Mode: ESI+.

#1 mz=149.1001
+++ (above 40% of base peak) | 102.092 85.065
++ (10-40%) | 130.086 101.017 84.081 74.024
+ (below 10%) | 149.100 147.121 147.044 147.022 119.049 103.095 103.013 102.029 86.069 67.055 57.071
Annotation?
Ion formula C6H14NO3+; adduct and structure open. The selected precursor is its M+1 isotope peak. (p = 0.98). Elutes at 7.8 min. Collision energy 30.

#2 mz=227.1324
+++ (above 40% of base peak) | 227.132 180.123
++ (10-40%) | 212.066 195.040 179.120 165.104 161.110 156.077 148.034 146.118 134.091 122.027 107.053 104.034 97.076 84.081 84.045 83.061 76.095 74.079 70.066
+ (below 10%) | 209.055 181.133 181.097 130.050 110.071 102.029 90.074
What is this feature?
By mass alone: 110.071 C5H8N3+, 97.076 C5H9N2+, 84.081 C5H10N+, 83.061 C4H7N2+, 70.066 C4H8N+. Commonly read as 110.071 (histidine immonium), 84.081 (lysine or pipecolate immonium), 70.066 (proline immonium), though other structures fit. Elutes at 7.9 min. Collision energy 30.

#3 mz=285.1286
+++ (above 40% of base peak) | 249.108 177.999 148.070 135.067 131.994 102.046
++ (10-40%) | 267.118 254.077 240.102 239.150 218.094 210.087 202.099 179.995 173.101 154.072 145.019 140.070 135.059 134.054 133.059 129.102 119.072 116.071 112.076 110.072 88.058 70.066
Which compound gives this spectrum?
Precursor loses H2O to 267.118, 2 H2O to 249.108. By mass alone: 129.102 C6H13N2O+, 116.071 C5H10NO2+, 112.076 C6H10NO+. Elutes at 7.9 min. Collision energy 30.

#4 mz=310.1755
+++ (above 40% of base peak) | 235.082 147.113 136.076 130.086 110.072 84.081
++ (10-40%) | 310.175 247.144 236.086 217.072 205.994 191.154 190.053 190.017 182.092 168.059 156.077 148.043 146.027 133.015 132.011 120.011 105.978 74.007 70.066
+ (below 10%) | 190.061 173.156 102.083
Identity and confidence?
Ion C15H24N3O4+, likely [M+H]+ of C15H23N3O4; structure open. Likely class: Carboxylic acids and derivatives. (p = 0.95). Elutes at 7.8 min. Collision energy 30.
Annotated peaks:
70.066: C4H8N+
84.081: C5H10N+
110.072: C5H8N3+
130.086: C6H12NO2+
136.076: C8H10NO+
147.113: C6H15N2O2+
156.077: C6H10N3O2+
182.092: C8H12N3O2+
191.154: C12H19N2+
247.144: C14H19N2O2+ (CH5NO2 lost)
310.175: C15H24N3O4+ (precursor)
Candidates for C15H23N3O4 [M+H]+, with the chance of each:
0.08 tyrosyllysine, NCCCCC(NC(=O)C(N)Cc1ccc(O)cc1)C(=O)O
0.05 NC(CCCCNC(=O)C(N)Cc1ccc(O)cc1)C(=O)O (in silico)
0.87 something else

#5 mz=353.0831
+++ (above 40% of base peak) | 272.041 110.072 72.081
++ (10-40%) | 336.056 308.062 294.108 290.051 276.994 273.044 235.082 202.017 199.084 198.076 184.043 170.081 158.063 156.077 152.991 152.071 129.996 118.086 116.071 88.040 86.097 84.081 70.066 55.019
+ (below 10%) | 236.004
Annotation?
Precursor loses NH3 to 336.056, CH3NO to 308.062. By mass alone: 156.077 C6H10N3O2+, 152.071 C8H10NO2+, 118.086 C5H12NO2+, 116.071 C5H10NO2+, 110.072 C5H8N3+, 88.040 C3H6NO2+, 86.097 C5H12N+, 84.081 C5H10N+, 72.081 C4H10N+, 70.066 C4H8N+. Commonly read as 110.072 (histidine immonium), 84.081 (lysine or pipecolate immonium), 70.066 (proline immonium), though other structures fit. Elutes at 7.9 min. Collision energy 30.

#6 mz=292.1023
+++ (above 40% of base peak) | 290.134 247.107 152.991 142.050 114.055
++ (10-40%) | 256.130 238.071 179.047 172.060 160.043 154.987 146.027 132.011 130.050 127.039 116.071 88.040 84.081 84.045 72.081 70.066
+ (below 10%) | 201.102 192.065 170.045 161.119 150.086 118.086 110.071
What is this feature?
Ion formula probably C11H18NO8+. (p = 0.65). Elutes at 7.8 min. Collision energy 30.
Annotated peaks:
70.066: C4H8N+
72.081: C4H10N+
84.045: C4H6NO+
84.081: C5H10N+
88.040: C3H6NO2+
114.055: C5H8NO2+
116.071: C5H10NO2+
118.086: C5H12NO2+
127.039: C6H7O3+
130.050: C5H8NO3+
142.050: C6H8NO3+
170.045: C7H8NO4+
172.060: C7H10NO4+
192.065: C10H10NO3+
238.071: C11H12NO5+ (3 H2O lost)

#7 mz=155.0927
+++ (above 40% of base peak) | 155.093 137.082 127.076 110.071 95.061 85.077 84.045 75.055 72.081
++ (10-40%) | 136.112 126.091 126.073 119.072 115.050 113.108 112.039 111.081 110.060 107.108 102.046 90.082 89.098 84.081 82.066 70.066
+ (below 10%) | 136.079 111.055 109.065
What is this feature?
Ion C6H11N4O+, likely [M+H]+ of C6H10N4O; structure open. (p = 0.75). Elutes at 7.9 min. Collision energy 30.
Annotated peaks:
70.066: C4H8N+ (C2H3N3O lost)
72.081: C4H10N+ (C2HN3O lost)
75.055: C2H7N2O+ (C4H4N2 lost)
82.066: C5H8N+ (CH3N3O lost)
84.045: C4H6NO+ (C2H5N3 lost)
84.081: C5H10N+ (CHN3O lost)
85.077: C4H9N2+ (C2H2N2O lost)
95.061: C5H7N2+ (CH4N2O lost)
110.071: C5H8N3+ (CH3NO lost)
111.055: C5H7N2O+ (CH4N2 lost)
137.082: C6H9N4+ (H2O lost)
155.093: C6H11N4O+ (precursor)
Candidates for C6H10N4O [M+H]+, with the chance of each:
0.09 4,5,6,7-tetrahydro-1H-pteridin-4a-ol, OC12CN=CNC1=NCCN2
0.04 Cc1nc(N)nc(N)c1CO (in silico)
0.87 something else

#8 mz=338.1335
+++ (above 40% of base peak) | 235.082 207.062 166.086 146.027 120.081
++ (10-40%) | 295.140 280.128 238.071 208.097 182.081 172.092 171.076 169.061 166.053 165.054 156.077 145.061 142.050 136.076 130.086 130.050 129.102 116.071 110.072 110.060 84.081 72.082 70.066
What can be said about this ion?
By mass alone: 171.076 C7H11N2O3+, 169.061 C7H9N2O3+, 156.077 C6H10N3O2+, 145.061 C5H9N2O3+, 142.050 C6H8NO3+, 136.076 C8H10NO+, 130.086 C6H12NO2+, 130.050 C5H8NO3+, 129.102 C6H13N2O+, 120.081 C8H10N+, 116.071 C5H10NO2+, 110.072 C5H8N3+, 110.060 C6H8NO+, 84.081 C5H10N+, 72.082 C4H10N+, 70.066 C4H8N+. Commonly read as 136.076 (tyrosine immonium), 120.081 (phenylalanine immonium), 110.072 (histidine immonium), though other structures fit. Elutes at 7.8 min. Collision energy 30.

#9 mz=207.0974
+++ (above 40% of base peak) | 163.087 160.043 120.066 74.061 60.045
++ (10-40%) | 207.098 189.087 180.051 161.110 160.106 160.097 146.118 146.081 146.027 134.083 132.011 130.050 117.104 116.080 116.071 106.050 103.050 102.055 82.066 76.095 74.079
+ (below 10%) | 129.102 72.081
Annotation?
Ion formula probably C7H15N2O5+. Elutes at 7.9 min. Collision energy 30.

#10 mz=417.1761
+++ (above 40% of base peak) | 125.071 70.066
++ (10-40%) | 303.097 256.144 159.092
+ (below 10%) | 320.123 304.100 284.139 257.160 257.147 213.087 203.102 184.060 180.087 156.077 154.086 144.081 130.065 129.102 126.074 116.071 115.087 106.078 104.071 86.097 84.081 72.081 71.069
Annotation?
[M+H]+ of C20H24N4O6; a weak lead is O=C(O)CC(NC(=O)C(Cc1c[nH]c2ccccc12)NC(=O)C1CCCN1)C(=O)O or something close to it. (p = 0.69). Elutes at 7.9 min. Collision energy 30.
Annotated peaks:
70.066: C4H8N+
72.081: C4H10N+
84.081: C5H10N+
86.097: C5H12N+
104.071: C4H10NO2+
116.071: C5H10NO2+
125.071: C6H9N2O+
129.102: C6H13N2O+
159.092: C10H11N2+
203.102: C8H15N2O4+
213.087: C9H13N2O4+
256.144: C15H18N3O+
284.139: C16H18N3O2+
303.097: C15H15N2O5+
Candidates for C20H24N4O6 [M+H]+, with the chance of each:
0.69 O=C(O)CC(NC(=O)C(Cc1c[nH]c2ccccc12)NC(=O)C1CCCN1)C(=O)O
0.31 something else

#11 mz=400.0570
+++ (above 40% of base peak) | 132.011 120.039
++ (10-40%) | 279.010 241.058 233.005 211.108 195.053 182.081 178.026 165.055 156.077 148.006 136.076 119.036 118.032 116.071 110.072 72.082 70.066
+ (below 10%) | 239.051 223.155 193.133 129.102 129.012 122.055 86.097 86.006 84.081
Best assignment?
By mass alone: 156.077 C6H10N3O2+, 136.076 C8H10NO+, 129.102 C6H13N2O+, 116.071 C5H10NO2+, 110.072 C5H8N3+, 86.097 C5H12N+, 84.081 C5H10N+, 72.082 C4H10N+. Commonly read as 136.076 (tyrosine immonium), 110.072 (histidine immonium), though other structures fit. Elutes at 7.8 min. Collision energy 30.

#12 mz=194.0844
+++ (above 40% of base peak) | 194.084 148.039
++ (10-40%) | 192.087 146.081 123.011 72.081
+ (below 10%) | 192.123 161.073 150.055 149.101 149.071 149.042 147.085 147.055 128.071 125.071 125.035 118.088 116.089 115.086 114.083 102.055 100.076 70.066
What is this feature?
Ion formula probably C7H16NO3S+. This spectrum alone may not be enough to confirm it. The spectrum may be mixed. Elutes at 7.8 min. Collision energy 30.

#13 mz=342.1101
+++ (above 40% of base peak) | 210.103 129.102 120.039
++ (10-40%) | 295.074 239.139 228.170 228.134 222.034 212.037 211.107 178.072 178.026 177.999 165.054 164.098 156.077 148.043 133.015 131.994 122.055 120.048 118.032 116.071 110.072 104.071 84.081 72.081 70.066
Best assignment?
By mass alone: 156.077 C6H10N3O2+, 129.102 C6H13N2O+, 116.071 C5H10NO2+, 110.072 C5H8N3+, 104.071 C4H10NO2+, 84.081 C5H10N+, 72.081 C4H10N+, 70.066 C4H8N+. Commonly read as 110.072 (histidine immonium), 84.081 (lysine or pipecolate immonium), 70.066 (proline immonium), though other structures fit. Elutes at 7.9 min. Collision energy 30.

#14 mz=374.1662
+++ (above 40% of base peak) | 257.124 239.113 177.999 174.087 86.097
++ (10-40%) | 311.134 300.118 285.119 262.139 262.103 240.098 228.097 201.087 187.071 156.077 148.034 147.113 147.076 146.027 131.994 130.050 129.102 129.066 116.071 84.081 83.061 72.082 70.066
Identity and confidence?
Formula candidates: C14H24N5O7+ (score 0.37, explains 82%). By mass alone: 174.087 C6H12N3O3+, 156.077 C6H10N3O2+, 147.113 C6H15N2O2+, 147.076 C5H11N2O3+, 130.050 C5H8NO3+, 129.102 C6H13N2O+, 129.066 C5H9N2O2+, 116.071 C5H10NO2+, 86.097 C5H12N+, 84.081 C5H10N+, 83.061 C4H7N2+, 72.082 C4H10N+. Commonly read as 86.097 (leucine or isoleucine immonium), 84.081 (lysine or pipecolate immonium), though other structures fit. Elutes at 7.9 min. Collision energy 30.

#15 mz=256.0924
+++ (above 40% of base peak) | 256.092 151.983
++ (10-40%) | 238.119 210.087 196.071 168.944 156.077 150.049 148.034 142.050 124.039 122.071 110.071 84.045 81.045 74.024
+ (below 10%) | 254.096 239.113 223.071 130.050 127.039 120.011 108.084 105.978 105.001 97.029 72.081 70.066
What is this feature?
Precursor loses CH2O2 to 210.087, C2H4O2 to 196.071. By mass alone: 156.077 C6H10N3O2+, 142.050 C6H8NO3+, 130.050 C5H8NO3+, 127.039 C6H7O3+, 124.039 C6H6NO2+, 122.071 C6H8N3+, 110.071 C5H8N3+, 97.029 C5H5O2+, 84.045 C4H6NO+, 81.045 C4H5N2+, 74.024 C2H4NO2+, 72.081 C4H10N+, 70.066 C4H8N+. Commonly read as 110.071 (histidine immonium), 84.045 (glutamate or glutamine fragment), 70.066 (proline immonium), though other structures fit. The spectrum may be mixed. Elutes at 7.9 min. Collision energy 30.

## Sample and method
Source: Mus musculus gut microbiota
MS platform: Thermo Q Exactive Orbitrap
Treatment: 13C-inulin
Dose: 4 g/L
Material: culture medium of fecal microbiota
Time: 24 h
Method: HILIC positive mode
Sample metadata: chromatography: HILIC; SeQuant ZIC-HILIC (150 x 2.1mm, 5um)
Dataset: Analysis of metabolites in gut microbioal culture media and microbial cells
